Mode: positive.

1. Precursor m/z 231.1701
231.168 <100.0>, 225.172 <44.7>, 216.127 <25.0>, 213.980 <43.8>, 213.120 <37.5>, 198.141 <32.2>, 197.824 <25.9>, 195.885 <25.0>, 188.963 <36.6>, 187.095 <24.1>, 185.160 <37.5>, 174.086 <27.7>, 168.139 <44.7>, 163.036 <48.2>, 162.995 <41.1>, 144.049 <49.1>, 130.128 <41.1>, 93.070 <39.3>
By mass alone: 168.139 C10H18NO+. Formula: undetermined. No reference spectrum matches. It comes off at 1.9 min.

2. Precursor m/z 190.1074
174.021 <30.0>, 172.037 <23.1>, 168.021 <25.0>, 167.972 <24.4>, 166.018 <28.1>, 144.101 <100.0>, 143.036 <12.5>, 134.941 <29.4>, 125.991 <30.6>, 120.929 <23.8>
Ion formula probably C8H16NO4+. This scan alone may not settle the call. Much of the strong signal is not assigned to this ion. It comes off at 2.2 min.

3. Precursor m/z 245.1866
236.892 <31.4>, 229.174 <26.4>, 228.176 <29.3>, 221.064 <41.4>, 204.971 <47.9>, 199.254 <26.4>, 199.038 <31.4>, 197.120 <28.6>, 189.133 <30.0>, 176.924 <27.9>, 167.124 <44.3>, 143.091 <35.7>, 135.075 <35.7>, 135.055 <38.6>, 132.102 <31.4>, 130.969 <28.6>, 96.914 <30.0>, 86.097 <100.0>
By mass alone: 132.102 C6H14NO2+, 86.097 C5H12N+. Commonly read as 86.097 (leucine or isoleucine immonium), though other structures fit. Formula: undetermined. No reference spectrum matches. It comes off at 2.3 min.

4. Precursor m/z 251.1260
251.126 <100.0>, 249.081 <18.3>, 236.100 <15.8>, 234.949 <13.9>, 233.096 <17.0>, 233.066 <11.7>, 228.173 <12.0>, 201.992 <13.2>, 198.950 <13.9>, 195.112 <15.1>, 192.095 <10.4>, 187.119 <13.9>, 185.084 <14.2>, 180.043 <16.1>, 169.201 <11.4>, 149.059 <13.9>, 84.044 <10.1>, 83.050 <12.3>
By mass alone: 84.044 C4H6NO+, 83.050 C5H7O+. Commonly read as 84.044 (glutamate or glutamine fragment), though other structures fit. Formula: undetermined. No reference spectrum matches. It comes off at 2.4 min.

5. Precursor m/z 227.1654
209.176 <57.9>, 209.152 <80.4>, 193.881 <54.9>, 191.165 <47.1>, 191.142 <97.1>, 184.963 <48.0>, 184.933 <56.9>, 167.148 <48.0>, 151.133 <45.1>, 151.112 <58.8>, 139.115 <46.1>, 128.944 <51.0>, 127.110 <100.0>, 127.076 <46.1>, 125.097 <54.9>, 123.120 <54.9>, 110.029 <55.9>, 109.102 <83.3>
Composition C13H23O3+; not identified further. Much of the strong signal is not assigned to this ion. It comes off at 3.1 min.

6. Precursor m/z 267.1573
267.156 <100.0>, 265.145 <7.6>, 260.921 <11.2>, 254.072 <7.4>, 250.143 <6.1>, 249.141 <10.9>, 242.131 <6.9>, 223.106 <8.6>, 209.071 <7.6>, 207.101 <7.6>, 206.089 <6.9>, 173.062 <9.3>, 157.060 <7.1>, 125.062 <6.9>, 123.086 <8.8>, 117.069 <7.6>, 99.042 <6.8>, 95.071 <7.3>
Ion formula probably C13H24NaO4+. This scan alone may not settle the call. It comes off at 3.1 min.

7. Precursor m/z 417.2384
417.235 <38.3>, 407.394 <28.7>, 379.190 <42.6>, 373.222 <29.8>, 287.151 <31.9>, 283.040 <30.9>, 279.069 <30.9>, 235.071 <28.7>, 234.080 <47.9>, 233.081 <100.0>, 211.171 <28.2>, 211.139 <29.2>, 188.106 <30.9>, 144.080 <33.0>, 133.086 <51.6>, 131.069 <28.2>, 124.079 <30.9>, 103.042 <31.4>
By mass alone: 144.080 C10H10N+. Formula: undetermined. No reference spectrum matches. It comes off at 3.4 min.

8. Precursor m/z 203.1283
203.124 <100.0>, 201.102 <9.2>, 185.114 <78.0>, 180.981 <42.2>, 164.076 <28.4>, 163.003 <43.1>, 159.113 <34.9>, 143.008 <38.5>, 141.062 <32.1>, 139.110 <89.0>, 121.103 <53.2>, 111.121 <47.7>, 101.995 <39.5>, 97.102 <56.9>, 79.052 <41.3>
Precursor loses CH2O2 + H2O to 139.110. By mass alone: 97.102 C7H13+. Formula: undetermined. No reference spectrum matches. It comes off at 3.6 min.

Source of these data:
Source: Homo sapiens
Acquired on: maXis
Sample metadata: method: C18 reverse phase, ESI positive, maXis; material: hand skin swab; clinical group: healthy; extract: ethanol-water (1:1)
Title: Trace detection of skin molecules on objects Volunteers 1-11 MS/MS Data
